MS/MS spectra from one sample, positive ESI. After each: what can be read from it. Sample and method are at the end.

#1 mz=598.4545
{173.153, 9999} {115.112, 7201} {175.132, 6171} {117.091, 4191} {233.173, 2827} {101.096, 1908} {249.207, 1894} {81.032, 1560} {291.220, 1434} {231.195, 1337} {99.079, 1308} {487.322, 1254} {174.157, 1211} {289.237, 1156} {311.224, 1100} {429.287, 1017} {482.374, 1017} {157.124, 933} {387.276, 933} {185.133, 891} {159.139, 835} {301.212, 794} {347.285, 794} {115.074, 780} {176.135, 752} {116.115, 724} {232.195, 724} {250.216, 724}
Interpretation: C30H64NO10+; most likely C30H60O10 as [M+NH4]+. No structure assigned. Retention 516 s.

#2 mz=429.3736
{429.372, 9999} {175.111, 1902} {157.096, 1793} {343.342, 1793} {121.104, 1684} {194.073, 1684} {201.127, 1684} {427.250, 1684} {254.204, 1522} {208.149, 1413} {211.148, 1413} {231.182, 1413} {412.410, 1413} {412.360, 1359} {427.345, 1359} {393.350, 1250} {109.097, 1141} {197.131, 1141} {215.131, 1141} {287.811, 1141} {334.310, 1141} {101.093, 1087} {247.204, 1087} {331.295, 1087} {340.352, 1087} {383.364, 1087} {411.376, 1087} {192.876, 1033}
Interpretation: Best ion formula, uncertain: C29H49O2+. This scan alone may not settle the call. Retention 516 s.

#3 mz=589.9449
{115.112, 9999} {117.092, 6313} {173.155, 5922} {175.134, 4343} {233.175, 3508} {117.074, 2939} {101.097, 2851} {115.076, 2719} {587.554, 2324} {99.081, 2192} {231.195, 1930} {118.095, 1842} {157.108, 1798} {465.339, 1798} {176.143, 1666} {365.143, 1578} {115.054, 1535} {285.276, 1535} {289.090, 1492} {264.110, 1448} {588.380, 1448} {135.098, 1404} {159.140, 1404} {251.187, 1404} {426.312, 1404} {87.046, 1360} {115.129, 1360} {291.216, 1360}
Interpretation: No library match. No formula scored well. Fragments with one fitting formula: 159.140 C9H19O2+, 87.046 C4H7O2+. Retention 517 s.

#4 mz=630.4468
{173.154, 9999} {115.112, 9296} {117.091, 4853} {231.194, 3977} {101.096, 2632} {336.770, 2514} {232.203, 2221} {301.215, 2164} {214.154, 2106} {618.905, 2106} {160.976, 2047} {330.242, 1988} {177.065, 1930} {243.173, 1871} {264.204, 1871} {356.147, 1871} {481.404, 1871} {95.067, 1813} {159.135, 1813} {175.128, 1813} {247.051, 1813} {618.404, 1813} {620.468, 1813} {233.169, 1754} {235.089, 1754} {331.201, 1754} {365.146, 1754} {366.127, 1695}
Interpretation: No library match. Tentative formulas, best first: C32H66NNaO7P+ (79% of fragment height). Retention 522 s.

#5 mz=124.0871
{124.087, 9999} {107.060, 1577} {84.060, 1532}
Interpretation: C6H10N3+; most likely C6H9N3 as [M+H]+. No structure assigned. Retention 527 s.
Structure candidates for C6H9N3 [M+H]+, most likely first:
  0.29 benzene-1,3,5-triamine, Nc1cc(N)cc(N)c1
  0.07 2-amino-4,6-dimethylpyrimidine, Cc1cc(C)nc(N)n1
  0.05 benzene-1,2,4-triamine, Nc1ccc(N)c(N)c1
  0.59 not listed

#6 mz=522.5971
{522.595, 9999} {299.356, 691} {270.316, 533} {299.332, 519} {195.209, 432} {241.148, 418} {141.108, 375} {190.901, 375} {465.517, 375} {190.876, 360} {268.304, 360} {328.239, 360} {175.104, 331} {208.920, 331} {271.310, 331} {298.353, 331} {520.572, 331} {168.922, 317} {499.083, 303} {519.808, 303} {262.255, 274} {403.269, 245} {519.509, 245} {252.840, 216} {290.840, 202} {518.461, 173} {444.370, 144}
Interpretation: Best ion formula, uncertain: C36H76N+. Retention 545 s.

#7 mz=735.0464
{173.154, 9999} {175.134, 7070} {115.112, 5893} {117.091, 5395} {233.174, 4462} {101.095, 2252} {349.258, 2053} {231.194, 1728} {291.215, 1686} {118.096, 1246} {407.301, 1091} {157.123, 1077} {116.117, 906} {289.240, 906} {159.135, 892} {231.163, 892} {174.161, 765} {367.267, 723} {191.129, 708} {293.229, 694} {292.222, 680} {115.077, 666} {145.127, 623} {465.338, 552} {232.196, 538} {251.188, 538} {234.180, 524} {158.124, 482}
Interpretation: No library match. No formula scored well. Fragments with one fitting formula: 174.161 C8H20N3O+, 115.077 C6H11O2+. Retention 572 s.

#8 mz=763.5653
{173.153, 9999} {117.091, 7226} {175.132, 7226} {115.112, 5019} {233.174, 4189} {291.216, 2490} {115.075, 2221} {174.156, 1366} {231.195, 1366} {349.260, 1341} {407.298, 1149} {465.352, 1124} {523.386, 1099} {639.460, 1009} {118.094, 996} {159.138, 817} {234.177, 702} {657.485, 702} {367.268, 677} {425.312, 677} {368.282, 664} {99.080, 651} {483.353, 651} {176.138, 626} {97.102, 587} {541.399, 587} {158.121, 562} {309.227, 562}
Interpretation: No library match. No formula scored well. Fragments with one fitting formula: 97.102 C7H13+. Retention 585 s.

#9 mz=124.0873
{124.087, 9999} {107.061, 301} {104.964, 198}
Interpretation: C6H10N3+; most likely C6H9N3 as [M+H]+. No structure assigned. This scan alone may not settle the call. Retention 597 s.
Structure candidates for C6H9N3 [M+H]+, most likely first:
  0.28 benzene-1,3,5-triamine, Nc1cc(N)cc(N)c1
  0.11 2-amino-4,6-dimethylpyrimidine, Cc1cc(C)nc(N)n1
  0.10 benzene-1,2,4-triamine, Nc1ccc(N)c(N)c1
  0.51 not listed

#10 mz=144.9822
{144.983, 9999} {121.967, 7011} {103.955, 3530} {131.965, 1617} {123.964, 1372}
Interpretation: Reads as inorganic or metal-containing ion. Retention 598 s.

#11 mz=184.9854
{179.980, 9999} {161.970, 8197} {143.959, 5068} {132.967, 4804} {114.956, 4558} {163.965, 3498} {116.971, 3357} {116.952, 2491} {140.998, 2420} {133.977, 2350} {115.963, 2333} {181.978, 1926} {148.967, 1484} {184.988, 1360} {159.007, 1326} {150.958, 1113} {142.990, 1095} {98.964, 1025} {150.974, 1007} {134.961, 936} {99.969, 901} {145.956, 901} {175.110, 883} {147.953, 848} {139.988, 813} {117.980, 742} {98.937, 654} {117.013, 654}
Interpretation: Reads as inorganic or metal-containing ion. Retention 599 s.

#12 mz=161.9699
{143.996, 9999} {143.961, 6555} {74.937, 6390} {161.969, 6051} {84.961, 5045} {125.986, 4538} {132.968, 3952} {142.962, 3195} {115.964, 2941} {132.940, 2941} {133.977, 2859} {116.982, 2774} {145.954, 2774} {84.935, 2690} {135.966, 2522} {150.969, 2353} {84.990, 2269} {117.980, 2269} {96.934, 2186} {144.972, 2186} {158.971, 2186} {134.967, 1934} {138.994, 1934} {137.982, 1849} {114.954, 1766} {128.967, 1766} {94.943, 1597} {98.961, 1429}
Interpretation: Reads as inorganic or metal-containing ion. This scan alone may not settle the call. Retention 599 s.

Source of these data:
Organism: Homo sapiens
Instrument: maXis
Study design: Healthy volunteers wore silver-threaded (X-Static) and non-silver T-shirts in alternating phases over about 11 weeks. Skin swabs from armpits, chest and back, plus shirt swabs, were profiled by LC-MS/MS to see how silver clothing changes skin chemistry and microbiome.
Time: Week 8
Method: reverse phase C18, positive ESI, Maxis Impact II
Clinical group: healthy
Material: skin swab, armpit
Title: Lululemon clothes study
